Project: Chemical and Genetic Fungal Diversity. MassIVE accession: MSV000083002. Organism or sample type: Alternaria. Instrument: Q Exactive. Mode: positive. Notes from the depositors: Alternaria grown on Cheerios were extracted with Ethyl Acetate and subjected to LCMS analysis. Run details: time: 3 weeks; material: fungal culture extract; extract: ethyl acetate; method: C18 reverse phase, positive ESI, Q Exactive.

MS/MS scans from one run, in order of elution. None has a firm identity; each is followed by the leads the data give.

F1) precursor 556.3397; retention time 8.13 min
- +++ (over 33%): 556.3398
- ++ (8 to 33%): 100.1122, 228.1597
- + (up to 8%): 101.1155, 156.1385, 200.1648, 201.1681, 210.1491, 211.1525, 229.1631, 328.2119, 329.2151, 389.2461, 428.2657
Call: Small ions: 156.1385 C9H18NO+, 100.1122 C6H14N+.

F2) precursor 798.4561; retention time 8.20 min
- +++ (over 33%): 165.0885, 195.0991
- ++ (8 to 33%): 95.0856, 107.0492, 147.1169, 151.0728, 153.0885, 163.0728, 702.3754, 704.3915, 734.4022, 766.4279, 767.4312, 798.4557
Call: Small ions: 147.1169 C11H15+, 107.0492 C7H7O+, 95.0856 C7H11+.

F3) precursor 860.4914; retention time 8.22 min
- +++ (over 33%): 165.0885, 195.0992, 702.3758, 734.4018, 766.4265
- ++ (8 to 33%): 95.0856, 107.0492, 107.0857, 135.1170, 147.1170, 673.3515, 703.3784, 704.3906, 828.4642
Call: Precursor loses CH4O to 828.4642. Small ions: 147.1170 C11H15+, 135.1170 C10H15+, 107.0857 C8H11+, 107.0492 C7H7O+, 95.0856 C7H11+.

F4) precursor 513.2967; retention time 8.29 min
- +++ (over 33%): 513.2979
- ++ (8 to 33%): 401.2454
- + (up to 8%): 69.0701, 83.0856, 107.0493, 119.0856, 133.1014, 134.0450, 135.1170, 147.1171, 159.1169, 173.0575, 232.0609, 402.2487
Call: Small ions: 159.1169 C12H15+, 147.1171 C11H15+, 135.1170 C10H15+, 133.1014 C10H13+, 119.0856 C9H11+, 107.0493 C7H7O+, 83.0856 C6H11+, 69.0701 C5H9+.

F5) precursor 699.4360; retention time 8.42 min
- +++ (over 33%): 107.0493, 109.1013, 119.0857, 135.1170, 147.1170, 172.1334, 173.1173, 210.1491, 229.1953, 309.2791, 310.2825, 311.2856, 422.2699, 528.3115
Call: Small ions: 173.1173 C9H17O3+, 172.1334 C9H18NO2+, 147.1170 C11H15+, 135.1170 C10H15+, 119.0857 C9H11+, 109.1013 C8H13+, 107.0493 C7H7O+.

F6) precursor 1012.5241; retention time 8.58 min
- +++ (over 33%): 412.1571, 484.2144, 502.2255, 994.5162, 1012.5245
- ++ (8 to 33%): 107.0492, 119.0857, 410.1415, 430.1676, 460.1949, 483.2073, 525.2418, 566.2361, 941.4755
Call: Precursor loses H2O to 994.5162. Small ions: 119.0857 C9H11+, 107.0492 C7H7O+.

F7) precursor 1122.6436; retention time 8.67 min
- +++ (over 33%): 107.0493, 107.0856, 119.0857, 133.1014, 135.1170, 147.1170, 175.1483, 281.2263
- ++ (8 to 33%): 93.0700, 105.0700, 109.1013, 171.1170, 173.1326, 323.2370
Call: Small ions: 173.1326 C13H17+, 171.1170 C13H15+, 147.1170 C11H15+, 135.1170 C10H15+, 133.1014 C10H13+, 119.0857 C9H11+, 109.1013 C8H13+, 107.0856 C8H11+, 107.0493 C7H7O+, 105.0700 C8H9+, 93.0700 C7H9+.

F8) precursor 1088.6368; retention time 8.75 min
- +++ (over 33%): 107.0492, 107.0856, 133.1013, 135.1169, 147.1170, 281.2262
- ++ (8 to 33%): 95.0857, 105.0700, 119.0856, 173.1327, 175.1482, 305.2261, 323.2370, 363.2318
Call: Small ions: 173.1327 C13H17+, 147.1170 C11H15+, 135.1169 C10H15+, 133.1013 C10H13+, 119.0856 C9H11+, 107.0856 C8H11+, 107.0492 C7H7O+, 105.0700 C8H9+, 95.0857 C7H11+.

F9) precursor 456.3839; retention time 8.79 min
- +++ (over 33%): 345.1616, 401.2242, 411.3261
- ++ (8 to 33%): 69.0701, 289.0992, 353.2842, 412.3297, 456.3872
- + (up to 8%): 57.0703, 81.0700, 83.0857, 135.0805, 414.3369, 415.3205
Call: Precursor loses C2H7N to 411.3261. Small ions: 135.0805 C9H11O+, 69.0701 C5H9+, 57.0703 C4H9+.

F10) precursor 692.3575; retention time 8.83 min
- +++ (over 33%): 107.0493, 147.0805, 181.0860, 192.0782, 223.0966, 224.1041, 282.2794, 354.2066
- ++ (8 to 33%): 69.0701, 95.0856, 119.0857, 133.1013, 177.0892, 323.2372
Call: Small ions: 133.1013 C10H13+, 119.0857 C9H11+, 107.0493 C7H7O+, 95.0856 C7H11+, 69.0701 C5H9+. Candidate ion formulas, none certain: C43H50NO7+ (96% of fragment height).

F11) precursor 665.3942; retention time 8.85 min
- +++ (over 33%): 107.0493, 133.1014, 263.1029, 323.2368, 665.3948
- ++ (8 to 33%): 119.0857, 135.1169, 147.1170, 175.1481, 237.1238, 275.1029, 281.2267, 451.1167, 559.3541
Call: Small ions: 147.1170 C11H15+, 135.1169 C10H15+, 133.1014 C10H13+, 119.0857 C9H11+, 107.0493 C7H7O+.

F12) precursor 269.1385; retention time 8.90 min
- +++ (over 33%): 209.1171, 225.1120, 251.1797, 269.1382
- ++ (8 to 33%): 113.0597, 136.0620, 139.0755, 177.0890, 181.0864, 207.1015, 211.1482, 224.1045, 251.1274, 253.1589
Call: Precursor loses H2O to 251.1274, C2H4O2 to 209.1171. Small ions: 139.0755 C8H11O2+, 113.0597 C6H9O2+.

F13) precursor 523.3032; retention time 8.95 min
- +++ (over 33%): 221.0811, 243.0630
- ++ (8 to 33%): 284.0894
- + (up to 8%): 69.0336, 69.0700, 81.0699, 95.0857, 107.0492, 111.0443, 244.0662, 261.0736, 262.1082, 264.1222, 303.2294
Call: Best ion formula, uncertain: C30H44NaO6+. Confidence 0.79.
Annotated peaks: m/z 303.2294 C18H32NaO2+; m/z 243.0630 C12H12NaO4+; m/z 221.0811 C12H13O4+; m/z 111.0443 C6H7O2+; m/z 107.0492 C7H7O+; m/z 81.0699 C6H9+

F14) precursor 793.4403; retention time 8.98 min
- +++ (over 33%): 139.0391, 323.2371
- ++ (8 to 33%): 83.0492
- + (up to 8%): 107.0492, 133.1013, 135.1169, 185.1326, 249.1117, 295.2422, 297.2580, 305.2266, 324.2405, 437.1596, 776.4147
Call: Small ions: 139.0391 C7H7O3+, 135.1169 C10H15+, 107.0492 C7H7O+, 83.0492 C5H7O+.

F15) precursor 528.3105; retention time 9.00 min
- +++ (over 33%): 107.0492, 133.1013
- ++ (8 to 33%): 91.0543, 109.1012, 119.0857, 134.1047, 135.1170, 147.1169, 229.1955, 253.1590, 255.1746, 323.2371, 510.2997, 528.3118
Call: Ion C34H42NO4+, likely [M+H]+ of C34H41NO4; structure open. Confidence 0.83.
Annotated peaks: m/z 528.3118 precursor; m/z 510.2997 C34H40NO3+; m/z 323.2371 C23H31O+; m/z 255.1746 C18H23O+; m/z 253.1590 C18H21O+; m/z 229.1955 C17H25+; m/z 147.1169 C11H15+; m/z 135.1170 C10H15+; m/z 133.1013 C10H13+; m/z 119.0857 C9H11+; m/z 109.1012 C8H13+; m/z 107.0492 C7H7O+; m/z 91.0543 C7H7+
Ranked candidates for C34H41NO4 [M+H]+: Phomapyrrolidone B, CC1=CC2(C)C(=C(C)C3C4CC(C)CC(C)C4C4Oc5ccc(cc5)CC5C(O)=NC(=O)C5C(=O)C2C43)C1C, p=0.09; CC1=CC2(C)C(=C(C)C3C4CC(C)CC(C)C4C4Oc5ccc(cc5)CC5(O)C=C(C(=O)C2C43)C(O)=N5)C1C, p=0.08; C=CC(C)=CC1(C)C=C(C)C2C3CC(C)CC(C)C3C3Oc4ccc(cc4)CC4C(=O)NC(=O)C4C(=O)C1C32, p=0.04; other, p=0.79

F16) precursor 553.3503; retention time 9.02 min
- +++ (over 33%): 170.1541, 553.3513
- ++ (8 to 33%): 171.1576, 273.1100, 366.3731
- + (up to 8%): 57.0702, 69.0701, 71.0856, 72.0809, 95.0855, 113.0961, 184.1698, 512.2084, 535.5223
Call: Best ion formula, uncertain: C32H50NaO6+. This scan alone may not settle the call.

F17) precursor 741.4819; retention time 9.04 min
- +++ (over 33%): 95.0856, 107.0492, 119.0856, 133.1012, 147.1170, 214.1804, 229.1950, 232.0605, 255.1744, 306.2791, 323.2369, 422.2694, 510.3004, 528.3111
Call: Small ions: 147.1170 C11H15+, 133.1012 C10H13+, 119.0856 C9H11+, 107.0492 C7H7O+, 95.0856 C7H11+.

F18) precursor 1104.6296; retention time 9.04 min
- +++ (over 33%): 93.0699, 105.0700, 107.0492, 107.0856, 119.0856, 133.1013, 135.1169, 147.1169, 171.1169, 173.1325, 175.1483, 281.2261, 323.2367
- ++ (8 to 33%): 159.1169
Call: Small ions: 173.1325 C13H17+, 171.1169 C13H15+, 159.1169 C12H15+, 147.1169 C11H15+, 135.1169 C10H15+, 133.1013 C10H13+, 119.0856 C9H11+, 107.0856 C8H11+, 107.0492 C7H7O+, 105.0700 C8H9+, 93.0699 C7H9+.

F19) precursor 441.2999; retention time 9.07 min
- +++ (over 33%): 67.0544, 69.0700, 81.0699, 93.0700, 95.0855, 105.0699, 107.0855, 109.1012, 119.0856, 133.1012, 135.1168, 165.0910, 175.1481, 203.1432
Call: [M+Na]+ of C26H42O4; best candidate, uncertain: Maxacalcitol, C=C1C(=CC=C2CCCC3(C)C2CCC3C(C)OCCC(C)(C)O)CC(O)CC1O. Confidence 0.54.
Annotated peaks: m/z 203.1432 C14H19O+; m/z 175.1481 C13H19+; m/z 165.0910 C10H13O2+; m/z 135.1168 C10H15+; m/z 133.1012 C10H13+; m/z 119.0856 C9H11+; m/z 109.1012 C8H13+; m/z 107.0855 C8H11+; m/z 105.0699 C8H9+; m/z 95.0855 C7H11+; m/z 93.0700 C7H9+; m/z 81.0699 C6H9+; m/z 69.0700 C5H9+; m/z 67.0544 C5H7+
Ranked candidates for C26H42O4 [M+Na]+: Maxacalcitol, C=C1C(=CC=C2CCCC3(C)C2CCC3C(C)OCCC(C)(C)O)CC(O)CC1O, p=0.54; CCC1C(=O)C2C3CCC(C(C)CCC(=O)O)C3(C)CCC2C2(C)CCC(O)CC12, p=0.09; C=C1C(=CC=C2CCCC3(C)C2CCC3C(C)COCC(C)(C)O)CC(O)CC1O, p=0.05; CC1OC(O)C2C1C(O)CC1C3(C)CCC4C(C)(C)CCCC4(C)C3CC(=O)C21C, p=0.04; other, p=0.28

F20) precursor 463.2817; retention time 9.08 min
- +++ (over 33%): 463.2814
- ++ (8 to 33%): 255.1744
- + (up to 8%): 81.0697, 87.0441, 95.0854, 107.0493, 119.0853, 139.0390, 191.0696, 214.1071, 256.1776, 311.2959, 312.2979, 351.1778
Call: Best ion formula, uncertain: C28H40NaO4+. Another ion of the same compound would help confirm this. Confidence 0.68.
Annotated peaks: m/z 463.2814 precursor; m/z 255.1744 C18H23O+; m/z 191.0696 C11H11O3+; m/z 139.0390 C7H7O3+; m/z 119.0853 C9H11+; m/z 107.0493 C7H7O+; m/z 95.0854 C7H11+; m/z 87.0441 C4H7O2+; m/z 81.0697 C6H9+

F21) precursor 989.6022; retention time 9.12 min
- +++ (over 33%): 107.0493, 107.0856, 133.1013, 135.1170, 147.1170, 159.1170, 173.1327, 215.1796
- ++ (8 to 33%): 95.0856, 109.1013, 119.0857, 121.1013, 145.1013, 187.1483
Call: Small ions: 173.1327 C13H17+, 159.1170 C12H15+, 147.1170 C11H15+, 145.1013 C11H13+, 135.1170 C10H15+, 133.1013 C10H13+, 119.0857 C9H11+, 109.1013 C8H13+, 107.0856 C8H11+, 107.0493 C7H7O+, 95.0856 C7H11+.

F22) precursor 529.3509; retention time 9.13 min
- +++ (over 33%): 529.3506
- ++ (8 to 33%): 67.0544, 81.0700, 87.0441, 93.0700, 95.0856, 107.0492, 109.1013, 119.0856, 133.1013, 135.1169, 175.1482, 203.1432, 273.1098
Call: Best ion formula, uncertain: C30H50NaO6+. This scan alone may not settle the call. Confidence 0.70.
Annotated peaks: m/z 529.3506 precursor; m/z 273.1098 C14H18NaO4+; m/z 203.1432 C14H19O+; m/z 175.1482 C13H19+; m/z 135.1169 C10H15+; m/z 133.1013 C10H13+; m/z 119.0856 C9H11+; m/z 109.1013 C8H13+; m/z 107.0492 C7H7O+; m/z 95.0856 C7H11+; m/z 93.0700 C7H9+; m/z 87.0441 C4H7O2+; m/z 81.0700 C6H9+; m/z 67.0544 C5H7+

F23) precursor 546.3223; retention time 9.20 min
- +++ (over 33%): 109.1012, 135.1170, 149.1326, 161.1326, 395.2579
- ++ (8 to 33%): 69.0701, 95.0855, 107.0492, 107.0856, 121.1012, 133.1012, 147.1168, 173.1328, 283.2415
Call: Best ion formula, uncertain: C34H44NO5+. Another ion of the same compound would help confirm this. Confidence 0.65.
Annotated peaks: m/z 395.2579 C26H35O3+; m/z 283.2415 C21H31+; m/z 173.1328 C13H17+; m/z 161.1326 C12H17+; m/z 149.1326 C11H17+; m/z 147.1168 C11H15+; m/z 135.1170 C10H15+; m/z 133.1012 C10H13+; m/z 109.1012 C8H13+; m/z 107.0856 C8H11+; m/z 107.0492 C7H7O+; m/z 95.0855 C7H11+; m/z 69.0701 C5H9+

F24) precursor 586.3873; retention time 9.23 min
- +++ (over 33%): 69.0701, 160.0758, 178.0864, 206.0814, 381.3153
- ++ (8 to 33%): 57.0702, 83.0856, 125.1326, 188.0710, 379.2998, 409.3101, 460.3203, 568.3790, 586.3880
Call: Small ions: 125.1326 C9H17+, 83.0856 C6H11+, 69.0701 C5H9+, 57.0702 C4H9+. Candidate ion formulas, none certain: C38H52NO4+ (97% of fragment height).

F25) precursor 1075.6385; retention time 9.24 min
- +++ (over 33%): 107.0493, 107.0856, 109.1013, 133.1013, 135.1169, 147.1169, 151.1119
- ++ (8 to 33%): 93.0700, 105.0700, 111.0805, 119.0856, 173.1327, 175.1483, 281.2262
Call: Small ions: 173.1327 C13H17+, 151.1119 C10H15O+, 147.1169 C11H15+, 135.1169 C10H15+, 133.1013 C10H13+, 119.0856 C9H11+, 111.0805 C7H11O+, 109.1013 C8H13+, 107.0856 C8H11+, 107.0493 C7H7O+, 105.0700 C8H9+, 93.0700 C7H9+.

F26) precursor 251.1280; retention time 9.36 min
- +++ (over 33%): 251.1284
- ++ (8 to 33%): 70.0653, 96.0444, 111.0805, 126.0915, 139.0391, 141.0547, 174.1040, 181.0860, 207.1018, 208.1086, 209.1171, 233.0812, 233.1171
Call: Precursor loses H2O to 233.1171, C2H2O to 209.1171. Small ions: 141.0547 C7H9O3+, 139.0391 C7H7O3+, 126.0915 C7H12NO+, 111.0805 C7H11O+, 70.0653 C4H8N+. Often a marker: 70.0653 (proline immonium); isomers are possible.

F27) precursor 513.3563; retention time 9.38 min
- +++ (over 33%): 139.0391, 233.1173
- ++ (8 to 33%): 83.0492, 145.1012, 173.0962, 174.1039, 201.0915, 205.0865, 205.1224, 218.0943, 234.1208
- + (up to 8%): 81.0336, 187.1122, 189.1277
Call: Ion C32H49O5+, likely [M+H]+ of C32H48O5; structure open. Confidence 0.76.
Annotated peaks: m/z 233.1173 C14H17O3+; m/z 205.1224 C13H17O2+; m/z 205.0865 C12H13O3+; m/z 201.0915 C13H13O2+; m/z 189.1277 C13H17O+; m/z 187.1122 C13H15O+; m/z 174.1039 C12H14O+•; m/z 173.0962 C12H13O+; m/z 145.1012 C11H13+; m/z 139.0391 C7H7O3+; m/z 83.0492 C5H7O+; m/z 81.0336 C5H5O+

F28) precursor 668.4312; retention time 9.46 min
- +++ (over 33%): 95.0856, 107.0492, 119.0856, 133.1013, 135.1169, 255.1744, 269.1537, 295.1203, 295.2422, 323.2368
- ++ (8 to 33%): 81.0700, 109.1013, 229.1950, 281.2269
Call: Candidate ion formulas, none certain: C43H58NO5+ (100% of fragment height). If C43H58NO5+: peaks explained: 323.2368 C23H31O+, 295.2422 C22H31+, 281.2269 C21H29+, 269.1537 C18H21O2+, 255.1744 C18H23O+, 229.1950 C17H25+, 135.1169 C10H15+, 133.1013 C10H13+, 119.0856 C9H11+, 109.1013 C8H13+, 107.0492 C7H7O+, 95.0856 C7H11+, 81.0700 C6H9+.

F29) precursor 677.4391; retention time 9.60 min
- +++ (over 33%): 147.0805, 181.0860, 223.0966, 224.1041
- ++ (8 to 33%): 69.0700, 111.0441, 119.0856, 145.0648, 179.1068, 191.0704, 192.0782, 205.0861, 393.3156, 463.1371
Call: Small ions: 119.0856 C9H11+, 111.0441 C6H7O2+, 69.0700 C5H9+. Candidate ion formulas, none certain: C42H61O7+ (93% of fragment height).
